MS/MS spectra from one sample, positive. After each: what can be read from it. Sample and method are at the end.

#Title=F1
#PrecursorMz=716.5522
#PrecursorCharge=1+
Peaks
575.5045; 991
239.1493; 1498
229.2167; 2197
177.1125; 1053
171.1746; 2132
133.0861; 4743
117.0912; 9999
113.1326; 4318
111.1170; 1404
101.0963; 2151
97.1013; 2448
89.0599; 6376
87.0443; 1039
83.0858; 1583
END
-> C36H78NO12+; most likely C36H74O12 as [M+NH4]+. No structure assigned. Eluted at 11.1 min.
Structure candidates for C36H74O12 [M+NH4]+, most likely first: CCCCCCCCOCC(C)OCC(C)OCC(C)OCC(C)OCC(C)OCC(C)OCCOCCOCCOCCOCCO (in silico), p=0.19; something else, p=0.81
Peak assignments: 83.0858 = C6H11+; 87.0443 = C4H7O2+; 89.0599 = C4H9O2+; 97.1013 = C7H13+; 101.0963 = C6H13O+; 111.1170 = C8H15+; 113.1326 = C8H17+; 117.0912 = C6H13O2+; 171.1746 = C11H23O+; 177.1125 = C8H17O4+; 229.2167 = C14H29O2+; 239.1493 = C10H23O6+

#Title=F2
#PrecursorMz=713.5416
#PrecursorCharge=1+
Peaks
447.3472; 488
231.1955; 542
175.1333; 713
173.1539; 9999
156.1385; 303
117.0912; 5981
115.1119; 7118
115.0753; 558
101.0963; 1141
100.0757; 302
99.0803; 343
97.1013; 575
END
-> Ion formula probably C37H77O12+. Another ion of the same compound would help confirm this. Eluted at 11.1 min.
Peak assignments: 97.1013 = C7H13+; 101.0963 = C6H13O+; 115.0753 = C6H11O2+; 115.1119 = C7H15O+; 117.0912 = C6H13O2+; 173.1539 = C10H21O2+; 175.1333 = C9H19O3+; 231.1955 = C13H27O3+

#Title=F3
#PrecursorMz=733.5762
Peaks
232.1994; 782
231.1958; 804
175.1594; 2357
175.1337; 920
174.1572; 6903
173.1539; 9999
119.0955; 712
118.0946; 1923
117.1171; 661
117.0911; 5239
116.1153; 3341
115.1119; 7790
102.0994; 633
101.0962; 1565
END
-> Fragments with one fitting formula: 173.1539 C10H21O2+, 117.0911 C6H13O2+, 115.1119 C7H15O+, 101.0962 C6H13O+. No formula scored well. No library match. Eluted at 11.1 min.

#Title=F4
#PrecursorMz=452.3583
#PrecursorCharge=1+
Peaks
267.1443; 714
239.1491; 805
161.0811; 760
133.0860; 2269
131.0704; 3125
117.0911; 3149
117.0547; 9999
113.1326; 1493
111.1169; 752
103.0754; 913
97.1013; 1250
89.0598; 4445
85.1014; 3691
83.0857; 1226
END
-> C23H50NO7+; most likely C23H46O7 as [M+NH4]+. No structure assigned. Likely class: Carboxylic acids and derivatives. Eluted at 11.1 min.
Structure candidates for C23H46O7 [M+NH4]+, most likely first: CCCCCCCCCCCCOCCOCCOCCOCCOCC(=O)OC, p=0.09; CCCCCCCCCCOCCOCCOCCOCCOCCC(=O)OCC, p=0.06; CCCCCCCCCCCCOCCOCCOCCOCCOCCC(=O)O, p=0.04; something else, p=0.81
Peak assignments: 83.0857 = C6H11+; 85.1014 = C6H13+; 89.0598 = C4H9O2+; 97.1013 = C7H13+; 103.0754 = C5H11O2+; 111.1169 = C8H15+; 113.1326 = C8H17+; 117.0547 = C5H9O3+; 117.0911 = C6H13O2+; 131.0704 = C6H11O3+; 161.0811 = C7H13O4+; 239.1491 = C10H23O6+; 267.1443 = C11H23O7+

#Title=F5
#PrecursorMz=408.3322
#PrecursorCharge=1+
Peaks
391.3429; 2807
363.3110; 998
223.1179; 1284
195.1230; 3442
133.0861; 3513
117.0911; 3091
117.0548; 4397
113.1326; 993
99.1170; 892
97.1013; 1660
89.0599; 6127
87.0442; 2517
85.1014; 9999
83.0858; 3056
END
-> [M+NH4]+ of C21H42O6; a weak lead is 2-[2-[2-(2-dodecoxyethoxy)ethoxy]ethoxy]ethyl formate, CCCCCCCCCCCCOCCOCCOCCOCCOC=O or something close to it. Eluted at 11.1 min.
Structure candidates for C21H42O6 [M+NH4]+, most likely first: 2-[2-[2-(2-dodecoxyethoxy)ethoxy]ethoxy]ethyl formate, CCCCCCCCCCCCOCCOCCOCCOCCOC=O, p=0.26; methyl 2-[2-[2-(2-dodecoxyethoxy)ethoxy]ethoxy]acetate, CCCCCCCCCCCCOCCOCCOCCOCC(=O)OC, p=0.05; something else, p=0.69
Peak assignments: 83.0858 = C6H11+; 85.1014 = C6H13+; 87.0442 = C4H7O2+; 97.1013 = C7H13+; 99.1170 = C7H15+; 113.1326 = C8H17+; 117.0548 = C5H9O3+; 117.0911 = C6H13O2+; 195.1230 = C8H19O5+; 223.1179 = C9H19O6+; 363.3110 = C20H43O5+ (CH3NO lost)

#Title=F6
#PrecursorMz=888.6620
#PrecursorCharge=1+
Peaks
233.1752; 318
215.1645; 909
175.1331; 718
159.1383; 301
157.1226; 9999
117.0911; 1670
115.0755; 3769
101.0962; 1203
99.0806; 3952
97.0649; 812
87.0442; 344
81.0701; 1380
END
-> Fragments with one fitting formula: 157.1226 C9H17O2+, 117.0911 C6H13O2+, 115.0755 C6H11O2+, 101.0962 C6H13O+, 99.0806 C6H11O+, 97.0649 C6H9O+, 81.0701 C6H9+. No formula scored well. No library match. Eluted at 11.1 min.

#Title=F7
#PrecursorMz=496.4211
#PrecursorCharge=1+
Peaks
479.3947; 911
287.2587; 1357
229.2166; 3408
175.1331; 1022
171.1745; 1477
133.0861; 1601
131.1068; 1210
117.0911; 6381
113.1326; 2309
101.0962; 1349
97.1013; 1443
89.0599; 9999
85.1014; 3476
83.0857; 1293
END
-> C26H58NO7+; most likely C26H54O7 as [M+NH4]+. No structure assigned. This scan alone may not settle the call. Eluted at 11.1 min.
Structure candidates for C26H54O7 [M+NH4]+, most likely first: CCCCCCCCOCC(C)OCC(C)OCC(C)OCC(C)OCC(C)OCC(C)O (in silico), p=0.11; CCCCCCCCOC(C)COC(C)COC(C)COC(C)COC(C)COC(C)CO, p=0.05; something else, p=0.84
Peak assignments: 83.0857 = C6H11+; 85.1014 = C6H13+; 97.1013 = C7H13+; 101.0962 = C6H13O+; 113.1326 = C8H17+; 117.0911 = C6H13O2+; 131.1068 = C7H15O2+; 171.1745 = C11H23O+; 175.1331 = C9H19O3+; 229.2166 = C14H29O2+; 479.3947 = C26H55O7+ (NH3 lost)

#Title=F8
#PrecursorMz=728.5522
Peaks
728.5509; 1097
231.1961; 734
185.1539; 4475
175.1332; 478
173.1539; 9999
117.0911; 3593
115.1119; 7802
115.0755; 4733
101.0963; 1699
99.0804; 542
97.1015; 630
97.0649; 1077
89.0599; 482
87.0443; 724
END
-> Ion formula probably C37H78NO12+. Another ion of the same compound would help confirm this. Eluted at 11.2 min.
Peak assignments: 87.0443 = C4H7O2+; 89.0599 = C4H9O2+; 97.0649 = C6H9O+; 97.1015 = C7H13+; 99.0804 = C6H11O+; 101.0963 = C6H13O+; 115.0755 = C6H11O2+; 115.1119 = C7H15O+; 117.0911 = C6H13O2+; 173.1539 = C10H21O2+; 175.1332 = C9H19O3+; 185.1539 = C11H21O2+; 231.1961 = C13H27O3+; 728.5509 = C37H78NO12+ (precursor)

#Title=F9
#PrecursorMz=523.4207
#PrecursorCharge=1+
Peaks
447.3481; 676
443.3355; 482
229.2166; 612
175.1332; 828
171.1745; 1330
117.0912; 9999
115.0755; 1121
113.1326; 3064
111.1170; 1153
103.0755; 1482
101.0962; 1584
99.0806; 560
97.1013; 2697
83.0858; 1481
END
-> Ion formula probably C28H59O8+. Another ion of the same compound would help confirm this. Eluted at 11.2 min.
Peak assignments: 83.0858 = C6H11+; 97.1013 = C7H13+; 99.0806 = C6H11O+; 101.0962 = C6H13O+; 103.0755 = C5H11O2+; 111.1170 = C8H15+; 113.1326 = C8H17+; 115.0755 = C6H11O2+; 117.0912 = C6H13O2+; 171.1745 = C11H23O+; 175.1332 = C9H19O3+; 229.2166 = C14H29O2+

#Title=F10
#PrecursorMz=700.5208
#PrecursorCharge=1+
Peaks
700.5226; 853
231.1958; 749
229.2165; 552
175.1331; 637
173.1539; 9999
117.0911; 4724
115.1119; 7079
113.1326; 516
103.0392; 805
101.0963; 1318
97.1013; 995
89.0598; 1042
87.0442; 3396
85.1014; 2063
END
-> C35H74NO12+; most likely C35H70O12 as [M+NH4]+. No structure assigned. This scan alone may not settle the call. Eluted at 11.2 min.
Peak assignments: 85.1014 = C6H13+; 87.0442 = C4H7O2+; 89.0598 = C4H9O2+; 97.1013 = C7H13+; 101.0963 = C6H13O+; 103.0392 = C4H7O3+; 113.1326 = C8H17+; 115.1119 = C7H15O+; 117.0911 = C6H13O2+; 173.1539 = C10H21O2+; 175.1331 = C9H19O3+; 229.2165 = C14H29O2+; 231.1958 = C13H27O3+; 700.5226 = C35H74NO12+ (precursor)

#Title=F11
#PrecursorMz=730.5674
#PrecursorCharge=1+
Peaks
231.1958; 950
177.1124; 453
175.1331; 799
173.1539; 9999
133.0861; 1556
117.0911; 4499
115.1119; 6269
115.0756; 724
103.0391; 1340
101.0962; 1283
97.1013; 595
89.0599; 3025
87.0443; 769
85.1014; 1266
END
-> C37H80NO12+; most likely C37H76O12 as [M+NH4]+. No structure assigned. Likely class: Organooxygen compounds. This scan alone may not settle the call. Eluted at 11.2 min.
Peak assignments: 85.1014 = C6H13+; 87.0443 = C4H7O2+; 89.0599 = C4H9O2+; 97.1013 = C7H13+; 101.0962 = C6H13O+; 103.0391 = C4H7O3+; 115.0756 = C6H11O2+; 115.1119 = C7H15O+; 117.0911 = C6H13O2+; 173.1539 = C10H21O2+; 175.1331 = C9H19O3+; 177.1124 = C8H17O4+; 231.1958 = C13H27O3+

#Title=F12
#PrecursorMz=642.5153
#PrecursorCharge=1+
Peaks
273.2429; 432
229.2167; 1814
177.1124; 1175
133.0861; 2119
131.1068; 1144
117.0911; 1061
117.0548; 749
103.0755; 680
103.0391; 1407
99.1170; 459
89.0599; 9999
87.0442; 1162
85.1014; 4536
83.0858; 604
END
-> C33H72NO10+; most likely C33H68O10 as [M+NH4]+. No structure assigned. Eluted at 11.2 min.
Structure candidates for C33H68O10 [M+NH4]+, most likely first: CCCCCCCCCCOCCOCCOCCOCCOCCOCCOCCOCCOCCOCCCCC, p=0.10; CCCCCCCCCCOCCOCCOCCOCCOCCOCCOCCOCCOCCOCC(C)CC, p=0.06; something else, p=0.84
Peak assignments: 83.0858 = C6H11+; 85.1014 = C6H13+; 87.0442 = C4H7O2+; 89.0599 = C4H9O2+; 99.1170 = C7H15+; 103.0391 = C4H7O3+; 103.0755 = C5H11O2+; 117.0548 = C5H9O3+; 117.0911 = C6H13O2+; 131.1068 = C7H15O2+; 177.1124 = C8H17O4+; 229.2167 = C14H29O2+; 273.2429 = C16H33O3+

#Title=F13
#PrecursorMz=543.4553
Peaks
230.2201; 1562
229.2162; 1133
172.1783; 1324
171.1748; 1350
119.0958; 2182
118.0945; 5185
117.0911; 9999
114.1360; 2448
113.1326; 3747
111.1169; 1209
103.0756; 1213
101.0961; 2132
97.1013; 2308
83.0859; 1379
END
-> Fragments with one fitting formula: 171.1748 C11H23O+, 117.0911 C6H13O2+, 113.1326 C8H17+, 111.1169 C8H15+, 103.0756 C5H11O2+, 101.0961 C6H13O+, 97.1013 C7H13+, 83.0859 C6H11+. No formula scored well. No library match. Eluted at 11.2 min.

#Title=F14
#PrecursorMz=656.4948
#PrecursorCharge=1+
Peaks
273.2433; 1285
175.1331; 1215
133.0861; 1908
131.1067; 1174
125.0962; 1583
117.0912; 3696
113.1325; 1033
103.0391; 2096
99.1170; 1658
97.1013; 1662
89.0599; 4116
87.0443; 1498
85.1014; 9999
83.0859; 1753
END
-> C33H70NO11+; most likely C33H66O11 as [M+NH4]+. No structure assigned. This scan alone may not settle the call. Eluted at 11.2 min.
Peak assignments: 83.0859 = C6H11+; 85.1014 = C6H13+; 87.0443 = C4H7O2+; 89.0599 = C4H9O2+; 97.1013 = C7H13+; 99.1170 = C7H15+; 103.0391 = C4H7O3+; 113.1325 = C8H17+; 117.0912 = C6H13O2+; 125.0962 = C8H13O+; 131.1067 = C7H15O2+; 175.1331 = C9H19O3+; 273.2433 = C16H33O3+

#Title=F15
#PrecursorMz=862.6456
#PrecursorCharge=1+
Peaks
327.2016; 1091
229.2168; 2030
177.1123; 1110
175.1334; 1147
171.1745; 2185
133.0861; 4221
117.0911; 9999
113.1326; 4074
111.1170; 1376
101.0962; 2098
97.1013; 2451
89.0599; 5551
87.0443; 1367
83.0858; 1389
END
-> Fragments with one fitting formula: 171.1745 C11H23O+, 117.0911 C6H13O2+, 113.1326 C8H17+, 111.1170 C8H15+, 101.0962 C6H13O+, 97.1013 C7H13+, 89.0599 C4H9O2+, 87.0443 C4H7O2+, 83.0858 C6H11+. Possible markers: 89.0599 (polyethylene glycol unit). No formula scored well. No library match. Eluted at 11.2 min.

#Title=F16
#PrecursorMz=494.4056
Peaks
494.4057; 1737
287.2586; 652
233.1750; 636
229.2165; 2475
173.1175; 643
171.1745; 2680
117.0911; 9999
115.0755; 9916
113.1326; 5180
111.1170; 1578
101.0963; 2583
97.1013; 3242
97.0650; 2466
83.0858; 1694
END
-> C26H56NO7+; most likely C26H52O7 as [M+NH4]+. No structure assigned. Eluted at 11.2 min.
Peak assignments: 83.0858 = C6H11+; 97.0650 = C6H9O+; 97.1013 = C7H13+; 101.0963 = C6H13O+; 111.1170 = C8H15+; 113.1326 = C8H17+; 115.0755 = C6H11O2+; 117.0911 = C6H13O2+; 171.1745 = C11H23O+; 173.1175 = C9H17O3+; 229.2165 = C14H29O2+; 233.1750 = C12H25O4+; 287.2586 = C17H35O3+; 494.4057 = C26H56NO7+ (precursor)

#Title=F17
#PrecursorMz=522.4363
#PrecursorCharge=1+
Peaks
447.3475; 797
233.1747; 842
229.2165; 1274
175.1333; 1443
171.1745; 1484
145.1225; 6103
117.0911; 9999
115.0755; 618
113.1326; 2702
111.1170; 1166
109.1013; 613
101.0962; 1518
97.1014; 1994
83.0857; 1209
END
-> Ion formula probably C28H60NO7+. Another ion of the same compound would help confirm this. Eluted at 11.2 min.
Peak assignments: 83.0857 = C6H11+; 97.1014 = C7H13+; 101.0962 = C6H13O+; 109.1013 = C8H13+; 111.1170 = C8H15+; 113.1326 = C8H17+; 115.0755 = C6H11O2+; 117.0911 = C6H13O2+; 145.1225 = C8H17O2+; 171.1745 = C11H23O+; 175.1333 = C9H19O3+; 229.2165 = C14H29O2+; 233.1747 = C12H25O4+

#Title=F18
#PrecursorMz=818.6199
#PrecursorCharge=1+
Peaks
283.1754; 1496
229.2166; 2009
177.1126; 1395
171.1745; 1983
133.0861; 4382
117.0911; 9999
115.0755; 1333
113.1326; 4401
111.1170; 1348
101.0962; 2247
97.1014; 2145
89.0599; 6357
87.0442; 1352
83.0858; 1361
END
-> C41H88NO14+; most likely C41H84O14 as [M+NH4]+. No structure assigned. Likely class: Organooxygen compounds. Eluted at 11.2 min.
Structure candidates for C41H84O14 [M+NH4]+, most likely first: CCCCCCCCOCC(C)OCC(C)OCC(C)OCC(C)OCC(C)OCC(C)OCC(C)OCCOCCOCCOCCOCCOCCO (in silico), p=0.21; something else, p=0.79
Peak assignments: 83.0858 = C6H11+; 87.0442 = C4H7O2+; 89.0599 = C4H9O2+; 97.1014 = C7H13+; 101.0962 = C6H13O+; 111.1170 = C8H15+; 113.1326 = C8H17+; 115.0755 = C6H11O2+; 117.0911 = C6H13O2+; 171.1745 = C11H23O+; 177.1126 = C8H17O4+; 229.2166 = C14H29O2+; 283.1754 = C12H27O7+

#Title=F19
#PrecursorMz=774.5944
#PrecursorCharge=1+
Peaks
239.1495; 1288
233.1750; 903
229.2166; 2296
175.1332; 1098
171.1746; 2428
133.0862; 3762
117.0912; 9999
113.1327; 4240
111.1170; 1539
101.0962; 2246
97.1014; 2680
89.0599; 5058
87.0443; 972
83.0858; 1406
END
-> [M+NH4]+ of C39H80O13; a weak lead is CCCCCCCCCCCCCCCOCCOCCOCCOCCOCCOCCOCCOCCOCCOCCOCCOCCO or something close to it. Eluted at 11.2 min.
Peak assignments: 83.0858 = C6H11+; 87.0443 = C4H7O2+; 89.0599 = C4H9O2+; 97.1014 = C7H13+; 101.0962 = C6H13O+; 111.1170 = C8H15+; 113.1327 = C8H17+; 117.0912 = C6H13O2+; 171.1746 = C11H23O+; 175.1332 = C9H19O3+; 229.2166 = C14H29O2+; 233.1750 = C12H25O4+; 239.1495 = C10H23O6+

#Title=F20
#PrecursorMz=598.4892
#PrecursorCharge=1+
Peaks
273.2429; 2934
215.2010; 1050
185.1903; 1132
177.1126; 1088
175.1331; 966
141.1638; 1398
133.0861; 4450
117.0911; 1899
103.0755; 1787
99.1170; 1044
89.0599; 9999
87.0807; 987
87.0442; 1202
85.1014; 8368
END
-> [M+NH4]+ of C31H64O9; a weak lead is CCCCCCCCCCCCCCCOCCOCCOCCOCCOCCOCCOCCOCCO or something close to it. Likely class: Organooxygen compounds. Eluted at 11.2 min.
Peak assignments: 85.1014 = C6H13+; 87.0442 = C4H7O2+; 87.0807 = C5H11O+; 99.1170 = C7H15+; 103.0755 = C5H11O2+; 117.0911 = C6H13O2+; 141.1638 = C10H21+; 175.1331 = C9H19O3+; 185.1903 = C12H25O+; 215.2010 = C13H27O2+; 273.2429 = C16H33O3+

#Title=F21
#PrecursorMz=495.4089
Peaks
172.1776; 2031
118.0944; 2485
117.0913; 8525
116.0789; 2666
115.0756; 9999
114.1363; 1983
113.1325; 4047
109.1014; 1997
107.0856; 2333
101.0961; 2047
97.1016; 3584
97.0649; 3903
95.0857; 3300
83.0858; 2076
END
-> Fragments with one fitting formula: 117.0913 C6H13O2+, 115.0756 C6H11O2+, 113.1325 C8H17+, 109.1014 C8H13+, 107.0856 C8H11+, 101.0961 C6H13O+, 97.1016 C7H13+, 97.0649 C6H9O+, 95.0857 C7H11+, 83.0858 C6H11+. No formula scored well. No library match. Eluted at 11.2 min.

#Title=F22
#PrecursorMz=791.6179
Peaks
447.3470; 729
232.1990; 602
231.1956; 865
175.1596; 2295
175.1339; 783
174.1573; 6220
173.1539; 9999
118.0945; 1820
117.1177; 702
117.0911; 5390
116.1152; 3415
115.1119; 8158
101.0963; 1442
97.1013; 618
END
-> Fragments with one fitting formula: 173.1539 C10H21O2+, 117.0911 C6H13O2+, 115.1119 C7H15O+, 101.0963 C6H13O+, 97.1013 C7H13+. No formula scored well. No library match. Eluted at 11.3 min.

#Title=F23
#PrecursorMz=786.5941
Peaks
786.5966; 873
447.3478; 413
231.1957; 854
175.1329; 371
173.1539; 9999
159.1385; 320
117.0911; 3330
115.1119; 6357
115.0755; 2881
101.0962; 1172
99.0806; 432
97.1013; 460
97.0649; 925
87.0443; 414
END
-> Ion formula probably C40H84NO13+. Eluted at 11.3 min.
Peak assignments: 87.0443 = C4H7O2+; 97.0649 = C6H9O+; 97.1013 = C7H13+; 99.0806 = C6H11O+; 101.0962 = C6H13O+; 115.0755 = C6H11O2+; 115.1119 = C7H15O+; 117.0911 = C6H13O2+; 173.1539 = C10H21O2+; 231.1957 = C13H27O3+; 786.5966 = C40H84NO13+ (precursor)

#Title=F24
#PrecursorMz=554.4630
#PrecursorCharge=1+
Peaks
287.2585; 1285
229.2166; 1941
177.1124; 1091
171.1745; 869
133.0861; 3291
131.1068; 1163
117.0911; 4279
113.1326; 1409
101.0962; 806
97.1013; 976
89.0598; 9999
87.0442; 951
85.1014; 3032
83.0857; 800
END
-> [M+NH4]+ of C29H60O8; a weak lead is CCCCCCCCCCCCCCCOCCOCCOCCOCCOCCOCCOCCO or something close to it. Likely class: Organooxygen compounds. Eluted at 11.3 min.
Peak assignments: 83.0857 = C6H11+; 85.1014 = C6H13+; 87.0442 = C4H7O2+; 97.1013 = C7H13+; 101.0962 = C6H13O+; 113.1326 = C8H17+; 117.0911 = C6H13O2+; 131.1068 = C7H15O2+; 171.1745 = C11H23O+; 229.2166 = C14H29O2+; 287.2585 = C17H35O3+

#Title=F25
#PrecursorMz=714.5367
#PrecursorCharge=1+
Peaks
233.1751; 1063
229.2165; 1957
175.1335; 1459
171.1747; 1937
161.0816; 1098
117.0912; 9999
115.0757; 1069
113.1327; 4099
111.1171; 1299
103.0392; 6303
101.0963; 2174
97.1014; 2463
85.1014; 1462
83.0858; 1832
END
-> [M+NH4]+ of C36H72O12; a weak lead is CCCCCCCCCCCCCCCC(=O)OCCOCCOCCOCCOCCOCCOCCOCCOCCOCCO or something close to it. This scan alone may not settle the call. Eluted at 11.3 min.
Structure candidates for C36H72O12 [M+NH4]+, most likely first: CCCCCCCCCCCCCCCC(=O)OCCOCCOCCOCCOCCOCCOCCOCCOCCOCCO, p=0.52; something else, p=0.48
Peak assignments: 83.0858 = C6H11+; 85.1014 = C6H13+; 97.1014 = C7H13+; 101.0963 = C6H13O+; 103.0392 = C4H7O3+; 111.1171 = C8H15+; 113.1327 = C8H17+; 115.0757 = C6H11O2+; 117.0912 = C6H13O2+; 161.0816 = C7H13O4+; 171.1747 = C11H23O+; 175.1335 = C9H19O3+; 229.2165 = C14H29O2+; 233.1751 = C12H25O4+

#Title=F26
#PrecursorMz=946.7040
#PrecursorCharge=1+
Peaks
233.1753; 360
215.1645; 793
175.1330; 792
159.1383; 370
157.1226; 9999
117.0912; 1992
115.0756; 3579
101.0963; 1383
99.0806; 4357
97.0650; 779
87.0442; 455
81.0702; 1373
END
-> Ion formula probably C48H100NO16+. Eluted at 11.3 min.
Structure candidates for C48H96O16 [M+NH4]+, most likely first: C=CCOCC(C)OCC(C)OCC(C)OCC(C)OCC(C)OCC(C)OCC(C)OCC(C)OCC(C)OCC(C)OCC(C)OCC(C)OCC(C)OCC(C)OCC(C)O (in silico), p=0.10; C=CCOC(C)COC(C)COC(C)COC(C)COC(C)COC(C)COC(C)COC(C)COC(C)COC(C)COC(C)COC(C)COC(C)COC(C)COC(C)CO (in silico), p=0.04; something else, p=0.86
Peak assignments: 81.0702 = C6H9+; 87.0442 = C4H7O2+; 97.0650 = C6H9O+; 99.0806 = C6H11O+; 101.0963 = C6H13O+; 115.0756 = C6H11O2+; 117.0912 = C6H13O2+; 157.1226 = C9H17O2+; 175.1330 = C9H19O3+; 215.1645 = C12H23O3+

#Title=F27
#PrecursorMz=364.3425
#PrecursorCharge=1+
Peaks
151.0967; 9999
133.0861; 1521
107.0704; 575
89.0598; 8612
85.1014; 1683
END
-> [M+NH4]+ of C20H42O4; a weak lead is 2-[2-(2-tetradecoxyethoxy)ethoxy]ethanol, CCCCCCCCCCCCCCOCCOCCOCCO or something close to it. Eluted at 11.3 min.
Structure candidates for C20H42O4 [M+NH4]+, most likely first: 2-[2-(2-tetradecoxyethoxy)ethoxy]ethanol, CCCCCCCCCCCCCCOCCOCCOCCO, p=0.45; something else, p=0.55
Peak assignments: 85.1014 = C6H13+; 107.0704 = C4H11O3+; 151.0967 = C6H15O4+

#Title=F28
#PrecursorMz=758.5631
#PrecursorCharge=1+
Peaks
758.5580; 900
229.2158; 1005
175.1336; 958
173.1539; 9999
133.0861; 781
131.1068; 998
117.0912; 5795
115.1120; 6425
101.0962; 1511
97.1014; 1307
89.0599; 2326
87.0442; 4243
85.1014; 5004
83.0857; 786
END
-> C38H80NO13+; most likely C38H76O13 as [M+NH4]+. No structure assigned. This scan alone may not settle the call. Eluted at 11.3 min.
Structure candidates for C38H76O13 [M+NH4]+, most likely first: CCCCCCCCCCCCCCCC(=O)OCCOCCOCCOCCOCCOCCOCCOCCOCCOCCOCCO, p=0.30; something else, p=0.70
Peak assignments: 83.0857 = C6H11+; 85.1014 = C6H13+; 87.0442 = C4H7O2+; 89.0599 = C4H9O2+; 97.1014 = C7H13+; 101.0962 = C6H13O+; 115.1120 = C7H15O+; 117.0912 = C6H13O2+; 131.1068 = C7H15O2+; 173.1539 = C10H21O2+; 175.1336 = C9H19O3+; 229.2158 = C14H29O2+; 758.5580 = C38H80NO13+ (precursor)

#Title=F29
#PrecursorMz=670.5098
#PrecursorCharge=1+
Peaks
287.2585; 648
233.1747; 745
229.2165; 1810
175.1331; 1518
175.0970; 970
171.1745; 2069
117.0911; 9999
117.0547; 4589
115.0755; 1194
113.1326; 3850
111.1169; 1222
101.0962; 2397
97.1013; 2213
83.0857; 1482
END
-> C34H72NO11+; most likely C34H68O11 as [M+NH4]+. No structure assigned. Eluted at 11.3 min.
Peak assignments: 83.0857 = C6H11+; 97.1013 = C7H13+; 101.0962 = C6H13O+; 111.1169 = C8H15+; 113.1326 = C8H17+; 115.0755 = C6H11O2+; 117.0547 = C5H9O3+; 117.0911 = C6H13O2+; 171.1745 = C11H23O+; 175.0970 = C8H15O4+; 175.1331 = C9H19O3+; 229.2165 = C14H29O2+; 233.1747 = C12H25O4+; 287.2585 = C17H35O3+

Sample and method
Source given for the study: environmental samples
MS platform: Q Exactive
Study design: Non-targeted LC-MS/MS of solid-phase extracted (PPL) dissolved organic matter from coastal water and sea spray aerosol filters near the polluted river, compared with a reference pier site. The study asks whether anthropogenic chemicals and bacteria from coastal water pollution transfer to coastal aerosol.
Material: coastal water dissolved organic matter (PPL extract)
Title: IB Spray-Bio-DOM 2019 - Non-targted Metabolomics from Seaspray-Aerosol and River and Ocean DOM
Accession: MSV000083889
